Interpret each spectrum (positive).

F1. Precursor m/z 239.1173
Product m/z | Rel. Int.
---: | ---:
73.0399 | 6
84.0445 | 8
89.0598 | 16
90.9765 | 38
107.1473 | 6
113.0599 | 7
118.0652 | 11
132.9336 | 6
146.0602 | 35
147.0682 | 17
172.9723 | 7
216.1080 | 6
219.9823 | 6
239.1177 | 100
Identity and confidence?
Tentative composition C15H15N2O+. Possibly formed in the source. Observed at 5.1 min.

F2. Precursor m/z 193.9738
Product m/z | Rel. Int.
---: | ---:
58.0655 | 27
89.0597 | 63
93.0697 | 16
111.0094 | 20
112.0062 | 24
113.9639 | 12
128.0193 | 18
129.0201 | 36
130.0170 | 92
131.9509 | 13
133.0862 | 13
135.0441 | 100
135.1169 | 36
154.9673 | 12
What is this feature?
Not annotated. Observed at 5.2 min.

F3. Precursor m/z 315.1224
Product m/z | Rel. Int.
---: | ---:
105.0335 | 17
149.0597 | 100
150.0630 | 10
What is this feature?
Likely Diethylene glycol dibenzoate, O=C(OCCOCCOC(=O)c1ccccc1)c1ccccc1 (C18H18O5, [M+H]+). Estimated probability 0.84. Observed at 5.0 min.
Peak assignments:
- 149.0597: C9H9O2+
- 105.0335: C7H5O+ benzoyl
Ranked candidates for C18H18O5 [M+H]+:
- Diethylene glycol dibenzoate, O=C(OCCOCCOC(=O)c1ccccc1)c1ccccc1 (84%)
- none of these (16%)

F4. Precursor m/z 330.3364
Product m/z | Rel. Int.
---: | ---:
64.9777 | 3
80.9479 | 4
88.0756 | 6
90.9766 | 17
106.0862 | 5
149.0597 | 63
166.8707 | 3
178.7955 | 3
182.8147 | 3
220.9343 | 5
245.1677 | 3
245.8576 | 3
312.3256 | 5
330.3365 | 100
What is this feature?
Ion formula C20H44NO2+; adduct and structure open. A better scan would help confirm this. Observed at 5.1 min.

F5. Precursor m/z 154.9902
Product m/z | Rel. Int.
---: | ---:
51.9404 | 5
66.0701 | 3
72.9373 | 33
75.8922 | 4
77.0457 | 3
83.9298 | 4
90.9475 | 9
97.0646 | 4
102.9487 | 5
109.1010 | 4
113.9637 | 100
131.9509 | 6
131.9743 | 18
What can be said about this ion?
Likely inorganic or metal-containing ion. Estimated probability 0.80. Observed at 5.0 min.

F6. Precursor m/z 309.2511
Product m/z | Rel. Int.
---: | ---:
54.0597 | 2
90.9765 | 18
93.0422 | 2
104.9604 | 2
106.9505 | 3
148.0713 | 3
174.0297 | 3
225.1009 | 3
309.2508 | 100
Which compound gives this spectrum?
Tentative composition C16H34N2NaO2+. Another ion of the same compound would help confirm this. Observed at 5.0 min.

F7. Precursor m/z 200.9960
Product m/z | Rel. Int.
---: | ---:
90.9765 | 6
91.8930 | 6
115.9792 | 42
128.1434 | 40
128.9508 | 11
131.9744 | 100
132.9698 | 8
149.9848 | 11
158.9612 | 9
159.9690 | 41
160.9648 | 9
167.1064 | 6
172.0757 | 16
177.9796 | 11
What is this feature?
Likely inorganic or metal-containing ion. Estimated probability 0.80. Observed at 5.3 min.

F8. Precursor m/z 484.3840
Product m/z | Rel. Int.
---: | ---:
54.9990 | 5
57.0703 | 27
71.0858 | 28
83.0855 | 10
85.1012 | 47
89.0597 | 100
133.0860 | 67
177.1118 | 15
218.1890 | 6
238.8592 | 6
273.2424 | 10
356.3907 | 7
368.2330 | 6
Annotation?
Tentatively CCCCCCCCCCOCCOCCOCCOCCOCCOCCOCCO or a related isomer (C24H50O8, [M+NH4]+). Class: Organooxygen compounds. Estimated probability 0.65. Observed at 5.2 min.
Peak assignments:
- 177.1118: C8H17O4+
- 133.0860: C6H13O3+
- 89.0597: C4H9O2+
- 85.1012: C6H13+
- 83.0855: C6H11+
- 71.0858: C5H11+
- 57.0703: C4H9+
Ranked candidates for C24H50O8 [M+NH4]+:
- CCCCCCCCCCOCCOCCOCCOCCOCCOCCOCCO (65%)
- none of these (35%)

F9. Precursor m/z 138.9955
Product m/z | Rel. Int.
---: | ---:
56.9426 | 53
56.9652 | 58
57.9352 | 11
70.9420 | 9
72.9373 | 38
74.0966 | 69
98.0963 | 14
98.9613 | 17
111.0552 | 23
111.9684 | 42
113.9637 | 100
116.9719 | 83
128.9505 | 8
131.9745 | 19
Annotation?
Likely inorganic or metal-containing ion. Estimated probability 0.80. Observed at 5.1 min.

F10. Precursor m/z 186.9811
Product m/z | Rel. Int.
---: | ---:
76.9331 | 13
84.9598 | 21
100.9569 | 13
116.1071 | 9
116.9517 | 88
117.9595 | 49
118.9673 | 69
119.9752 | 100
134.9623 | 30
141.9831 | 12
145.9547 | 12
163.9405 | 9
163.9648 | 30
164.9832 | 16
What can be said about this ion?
Likely inorganic or metal-containing ion. Estimated probability 0.80. Observed at 5.1 min.

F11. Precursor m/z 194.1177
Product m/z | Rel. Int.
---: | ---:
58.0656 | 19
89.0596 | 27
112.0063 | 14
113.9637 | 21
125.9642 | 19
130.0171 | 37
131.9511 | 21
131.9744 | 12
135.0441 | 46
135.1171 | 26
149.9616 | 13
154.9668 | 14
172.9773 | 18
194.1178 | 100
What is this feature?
Ion formula C11H16NO2+; adduct and structure open. A better scan would help confirm this. Observed at 5.2 min.

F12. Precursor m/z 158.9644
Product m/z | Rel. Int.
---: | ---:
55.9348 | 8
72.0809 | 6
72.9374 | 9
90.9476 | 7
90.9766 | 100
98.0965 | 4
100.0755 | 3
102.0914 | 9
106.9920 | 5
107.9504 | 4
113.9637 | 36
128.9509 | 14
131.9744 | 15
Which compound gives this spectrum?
Likely inorganic or metal-containing ion. Estimated probability 0.80. Observed at 5.1 min.

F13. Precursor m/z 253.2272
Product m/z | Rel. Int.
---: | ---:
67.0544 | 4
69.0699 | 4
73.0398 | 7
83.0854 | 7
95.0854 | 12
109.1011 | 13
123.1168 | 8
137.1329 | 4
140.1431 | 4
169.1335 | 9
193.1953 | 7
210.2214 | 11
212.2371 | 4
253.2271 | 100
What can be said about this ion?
Tentative composition C15H29N2O+. Estimated probability 0.65. Observed at 5.1 min.
Peak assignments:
- 253.2271: C15H29N2O+ (precursor)
- 210.2214: C14H28N+ (HNCO lost)
- 193.1953: C14H25+ (CH4N2O lost)
- 169.1335: C9H17N2O+ (C6H12 lost)
- 140.1431: C9H18N+
- 137.1329: C10H17+
- 123.1168: C9H15+
- 109.1011: C8H13+
- 95.0854: C7H11+
- 83.0854: C6H11+
- 73.0398: C2H5N2O+
- 69.0699: C5H9+
- 67.0544: C5H7+

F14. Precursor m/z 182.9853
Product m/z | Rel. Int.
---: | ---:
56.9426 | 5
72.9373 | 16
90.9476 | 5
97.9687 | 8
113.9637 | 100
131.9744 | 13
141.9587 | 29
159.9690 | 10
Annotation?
Likely inorganic or metal-containing ion. Estimated probability 0.80. Observed at 4.9 min.

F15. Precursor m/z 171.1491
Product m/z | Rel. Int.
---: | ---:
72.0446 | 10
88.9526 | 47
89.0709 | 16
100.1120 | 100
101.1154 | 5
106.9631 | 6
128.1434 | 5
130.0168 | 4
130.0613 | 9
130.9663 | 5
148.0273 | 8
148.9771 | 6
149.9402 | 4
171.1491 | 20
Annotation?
Likely formula C9H18N2O ([M+H]+, ion C9H19N2O+). A better scan would help confirm this. Estimated probability 0.84. Observed at 5.0 min.
Peak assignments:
- 171.1491: C9H19N2O+ (precursor)
- 128.1434: C8H18N+ (HNCO lost)
- 100.1120: C6H14N+ (C3H5NO lost)
- 89.0709: C3H9N2O+ (C6H10 lost)
- 72.0446: C3H6NO+ (C6H13N lost)
Ranked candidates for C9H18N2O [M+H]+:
- 3-Cyclohexyl-1,1-dimethylurea, CN(C)C(=O)NC1CCCCC1 (29%)
- 1-Cyclohexyl-3-ethylurea, CCNC(=O)NC1CCCCC1 (4%)
- none of these (67%)

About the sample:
Sample origin: Mus sp.
Mass spectrometer: Q Exactive
Material: small intestine lumen contents
Title: Mice GI lumen contents
Keywords: Metabolomics, Mice, Mice GI contents
MassIVE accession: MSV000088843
